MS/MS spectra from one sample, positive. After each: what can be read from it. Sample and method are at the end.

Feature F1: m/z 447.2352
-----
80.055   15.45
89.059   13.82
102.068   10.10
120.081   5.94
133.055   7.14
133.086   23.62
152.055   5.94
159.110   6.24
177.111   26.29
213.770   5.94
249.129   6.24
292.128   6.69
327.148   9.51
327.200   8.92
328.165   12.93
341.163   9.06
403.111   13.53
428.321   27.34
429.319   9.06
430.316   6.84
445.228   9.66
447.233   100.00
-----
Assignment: Low-mass fragments fit 120.081 C8H10N+, 89.059 C4H9O2+. It comes off at 3.9 min.

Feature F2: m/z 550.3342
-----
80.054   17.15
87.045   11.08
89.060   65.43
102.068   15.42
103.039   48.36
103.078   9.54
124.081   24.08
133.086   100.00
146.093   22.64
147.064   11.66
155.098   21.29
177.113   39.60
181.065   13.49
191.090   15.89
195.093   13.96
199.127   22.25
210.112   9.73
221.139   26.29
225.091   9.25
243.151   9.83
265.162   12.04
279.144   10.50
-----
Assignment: Low-mass fragments fit 103.039 C4H7O3+, 89.060 C4H9O2+, 87.045 C4H7O2+. It comes off at 3.9 min.

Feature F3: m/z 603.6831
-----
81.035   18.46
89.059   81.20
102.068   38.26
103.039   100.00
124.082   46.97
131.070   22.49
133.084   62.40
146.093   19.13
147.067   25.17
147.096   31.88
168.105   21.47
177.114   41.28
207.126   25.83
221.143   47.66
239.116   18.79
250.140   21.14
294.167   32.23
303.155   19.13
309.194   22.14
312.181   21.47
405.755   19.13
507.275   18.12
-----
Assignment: Low-mass fragments fit 103.039 C4H7O3+, 89.059 C4H9O2+. It comes off at 4.0 min.

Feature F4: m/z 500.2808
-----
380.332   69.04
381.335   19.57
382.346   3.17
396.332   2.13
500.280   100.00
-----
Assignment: Tentative composition C27H43NNaO4S+. It comes off at 3.9 min.

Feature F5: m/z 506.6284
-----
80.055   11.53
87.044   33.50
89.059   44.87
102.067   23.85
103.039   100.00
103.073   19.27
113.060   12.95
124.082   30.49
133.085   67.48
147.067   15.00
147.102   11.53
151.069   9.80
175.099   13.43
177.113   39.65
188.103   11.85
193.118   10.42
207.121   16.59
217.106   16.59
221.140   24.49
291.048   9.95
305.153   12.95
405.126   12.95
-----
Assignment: Low-mass fragments fit 147.102 C7H15O3+, 103.039 C4H7O3+, 89.059 C4H9O2+, 87.044 C4H7O2+. It comes off at 3.8 min.

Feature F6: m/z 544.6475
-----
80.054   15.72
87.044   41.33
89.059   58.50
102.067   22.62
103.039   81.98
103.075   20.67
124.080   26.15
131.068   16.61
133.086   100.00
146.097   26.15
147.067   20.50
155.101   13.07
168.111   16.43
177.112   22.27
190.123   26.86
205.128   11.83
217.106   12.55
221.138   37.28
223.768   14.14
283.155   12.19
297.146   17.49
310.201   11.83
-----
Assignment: Low-mass fragments fit 146.097 C10H12N+, 103.039 C4H7O3+, 89.059 C4H9O2+, 87.044 C4H7O2+. It comes off at 3.9 min.

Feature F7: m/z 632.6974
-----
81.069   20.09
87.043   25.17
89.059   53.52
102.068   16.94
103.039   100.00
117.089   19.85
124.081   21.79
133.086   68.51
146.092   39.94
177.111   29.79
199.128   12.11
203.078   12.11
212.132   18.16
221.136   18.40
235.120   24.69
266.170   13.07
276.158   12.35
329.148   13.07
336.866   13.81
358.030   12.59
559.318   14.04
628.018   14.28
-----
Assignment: Low-mass fragments fit 103.039 C4H7O3+, 89.059 C4H9O2+, 87.043 C4H7O2+, 81.069 C6H9+. It comes off at 4.0 min.

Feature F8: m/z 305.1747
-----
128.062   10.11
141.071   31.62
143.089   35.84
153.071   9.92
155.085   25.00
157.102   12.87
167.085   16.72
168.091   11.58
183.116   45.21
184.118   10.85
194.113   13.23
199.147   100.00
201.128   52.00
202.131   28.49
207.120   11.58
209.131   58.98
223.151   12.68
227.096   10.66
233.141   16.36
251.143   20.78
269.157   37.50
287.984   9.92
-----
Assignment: Mass differences fit 3 H2O to 251.143. Low-mass fragments fit 155.085 C12H11+. It comes off at 3.9 min.

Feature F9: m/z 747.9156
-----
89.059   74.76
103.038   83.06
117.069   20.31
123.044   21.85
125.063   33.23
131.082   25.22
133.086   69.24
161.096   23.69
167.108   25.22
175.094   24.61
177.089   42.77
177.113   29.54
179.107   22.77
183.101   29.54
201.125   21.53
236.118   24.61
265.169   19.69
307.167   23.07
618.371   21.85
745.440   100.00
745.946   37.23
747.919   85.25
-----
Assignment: Low-mass fragments fit 123.044 C7H7O2+, 117.069 C9H9+, 103.038 C4H7O3+, 89.059 C4H9O2+. It comes off at 3.8 min.

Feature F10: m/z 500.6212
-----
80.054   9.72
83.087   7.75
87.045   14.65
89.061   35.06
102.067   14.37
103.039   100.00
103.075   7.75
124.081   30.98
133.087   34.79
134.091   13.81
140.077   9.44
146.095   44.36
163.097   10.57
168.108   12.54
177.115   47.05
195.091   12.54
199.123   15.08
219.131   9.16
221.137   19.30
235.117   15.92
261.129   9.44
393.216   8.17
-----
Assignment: Low-mass fragments fit 103.075 C5H11O2+, 103.039 C4H7O3+, 87.045 C4H7O2+. It comes off at 3.8 min.

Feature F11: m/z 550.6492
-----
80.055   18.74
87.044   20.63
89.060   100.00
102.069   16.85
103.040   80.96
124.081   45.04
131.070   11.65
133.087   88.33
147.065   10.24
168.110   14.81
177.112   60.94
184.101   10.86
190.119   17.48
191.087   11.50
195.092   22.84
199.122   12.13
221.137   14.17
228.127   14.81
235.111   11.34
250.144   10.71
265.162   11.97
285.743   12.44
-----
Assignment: Low-mass fragments fit 103.040 C4H7O3+, 89.060 C4H9O2+, 87.044 C4H7O2+. It comes off at 3.9 min.

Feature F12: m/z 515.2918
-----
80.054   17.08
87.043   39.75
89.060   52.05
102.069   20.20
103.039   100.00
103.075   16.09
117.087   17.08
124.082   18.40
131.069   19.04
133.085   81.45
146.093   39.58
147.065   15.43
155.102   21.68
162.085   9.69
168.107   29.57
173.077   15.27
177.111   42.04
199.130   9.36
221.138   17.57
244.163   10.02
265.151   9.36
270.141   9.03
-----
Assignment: Low-mass fragments fit 103.039 C4H7O3+, 89.060 C4H9O2+, 87.043 C4H7O2+. It comes off at 3.8 min.

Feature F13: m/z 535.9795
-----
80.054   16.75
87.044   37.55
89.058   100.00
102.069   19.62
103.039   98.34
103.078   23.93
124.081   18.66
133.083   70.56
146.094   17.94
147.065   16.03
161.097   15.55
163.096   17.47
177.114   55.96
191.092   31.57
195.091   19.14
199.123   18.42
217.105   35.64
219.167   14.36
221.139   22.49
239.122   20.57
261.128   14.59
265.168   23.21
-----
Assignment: Low-mass fragments fit 103.039 C4H7O3+, 87.044 C4H7O2+. It comes off at 3.9 min.

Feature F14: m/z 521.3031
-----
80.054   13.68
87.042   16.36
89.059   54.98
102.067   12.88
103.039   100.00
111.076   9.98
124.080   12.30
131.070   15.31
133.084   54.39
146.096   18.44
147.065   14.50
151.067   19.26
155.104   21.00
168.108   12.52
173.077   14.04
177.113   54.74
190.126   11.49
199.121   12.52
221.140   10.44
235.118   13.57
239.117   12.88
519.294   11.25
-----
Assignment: Low-mass fragments fit 146.096 C10H12N+, 103.039 C4H7O3+, 89.059 C4H9O2+. It comes off at 3.8 min.

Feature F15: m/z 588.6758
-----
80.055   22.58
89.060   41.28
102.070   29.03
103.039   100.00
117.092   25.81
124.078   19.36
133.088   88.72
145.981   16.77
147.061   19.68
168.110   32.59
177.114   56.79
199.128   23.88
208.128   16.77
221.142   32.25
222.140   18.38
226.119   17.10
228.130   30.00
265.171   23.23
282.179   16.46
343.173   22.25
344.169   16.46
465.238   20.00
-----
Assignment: Low-mass fragments fit 103.039 C4H7O3+, 89.060 C4H9O2+. It comes off at 4.0 min.

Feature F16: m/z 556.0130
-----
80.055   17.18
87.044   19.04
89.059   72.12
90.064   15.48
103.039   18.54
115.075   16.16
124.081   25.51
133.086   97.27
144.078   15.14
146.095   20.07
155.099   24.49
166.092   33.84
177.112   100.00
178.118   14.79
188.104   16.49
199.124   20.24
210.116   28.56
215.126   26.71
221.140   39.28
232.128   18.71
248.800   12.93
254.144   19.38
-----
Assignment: Low-mass fragments fit 103.039 C4H7O3+, 89.059 C4H9O2+, 87.044 C4H7O2+. It comes off at 3.9 min.

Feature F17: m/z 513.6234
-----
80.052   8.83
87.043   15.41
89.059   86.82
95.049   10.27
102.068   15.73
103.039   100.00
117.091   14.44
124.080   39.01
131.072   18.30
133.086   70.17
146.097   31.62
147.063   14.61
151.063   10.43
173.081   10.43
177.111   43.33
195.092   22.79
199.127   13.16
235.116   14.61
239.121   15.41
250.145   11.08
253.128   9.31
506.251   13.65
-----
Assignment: Low-mass fragments fit 146.097 C10H12N+, 103.039 C4H7O3+, 89.059 C4H9O2+, 87.043 C4H7O2+. It comes off at 3.8 min.

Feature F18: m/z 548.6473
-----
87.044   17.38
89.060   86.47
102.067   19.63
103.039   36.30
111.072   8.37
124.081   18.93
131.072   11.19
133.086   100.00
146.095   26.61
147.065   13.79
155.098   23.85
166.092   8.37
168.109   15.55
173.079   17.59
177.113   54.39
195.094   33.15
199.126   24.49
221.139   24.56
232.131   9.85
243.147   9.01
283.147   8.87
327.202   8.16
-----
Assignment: Low-mass fragments fit 103.039 C4H7O3+, 89.060 C4H9O2+, 87.044 C4H7O2+. It comes off at 3.9 min.

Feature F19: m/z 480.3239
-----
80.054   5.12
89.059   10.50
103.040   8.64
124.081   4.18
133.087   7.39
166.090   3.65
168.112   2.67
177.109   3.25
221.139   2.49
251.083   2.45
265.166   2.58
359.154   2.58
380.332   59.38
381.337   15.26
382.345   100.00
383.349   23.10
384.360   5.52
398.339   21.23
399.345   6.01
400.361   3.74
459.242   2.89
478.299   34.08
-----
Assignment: Mass differences fit H3PO4 to 382.345. Low-mass fragments fit 89.059 C4H9O2+. It comes off at 4.0 min.

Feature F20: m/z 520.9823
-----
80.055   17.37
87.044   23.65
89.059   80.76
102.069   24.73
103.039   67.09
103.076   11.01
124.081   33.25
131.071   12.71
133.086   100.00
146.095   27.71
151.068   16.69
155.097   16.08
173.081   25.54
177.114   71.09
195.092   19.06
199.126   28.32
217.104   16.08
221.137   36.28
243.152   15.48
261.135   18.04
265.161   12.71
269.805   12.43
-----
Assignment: Low-mass fragments fit 131.071 C6H11O3+, 103.076 C5H11O2+, 103.039 C4H7O3+, 89.059 C4H9O2+, 87.044 C4H7O2+. It comes off at 3.8 min.

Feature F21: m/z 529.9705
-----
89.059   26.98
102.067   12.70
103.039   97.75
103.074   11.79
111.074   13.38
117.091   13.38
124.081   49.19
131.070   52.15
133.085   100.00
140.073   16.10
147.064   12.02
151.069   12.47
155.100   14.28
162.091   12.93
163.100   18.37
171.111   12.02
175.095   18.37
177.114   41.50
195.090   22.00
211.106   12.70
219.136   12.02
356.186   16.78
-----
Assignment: Low-mass fragments fit 117.091 C6H13O2+, 103.039 C4H7O3+, 89.059 C4H9O2+. It comes off at 3.9 min.

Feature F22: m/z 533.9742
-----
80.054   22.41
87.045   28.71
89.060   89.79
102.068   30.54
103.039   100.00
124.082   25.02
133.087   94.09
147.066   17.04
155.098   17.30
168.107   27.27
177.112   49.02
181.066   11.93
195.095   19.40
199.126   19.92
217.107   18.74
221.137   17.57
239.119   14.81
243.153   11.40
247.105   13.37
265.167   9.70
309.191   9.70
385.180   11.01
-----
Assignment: Low-mass fragments fit 103.039 C4H7O3+, 89.060 C4H9O2+, 87.045 C4H7O2+. It comes off at 3.9 min.

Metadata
Species: Homo sapiens
Mass spectrometer: maXis
Study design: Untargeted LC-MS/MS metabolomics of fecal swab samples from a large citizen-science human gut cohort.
Clinical group: healthy
Extract: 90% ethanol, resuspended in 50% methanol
Material: feces
Dataset: AmericanGut3K dataset
Repository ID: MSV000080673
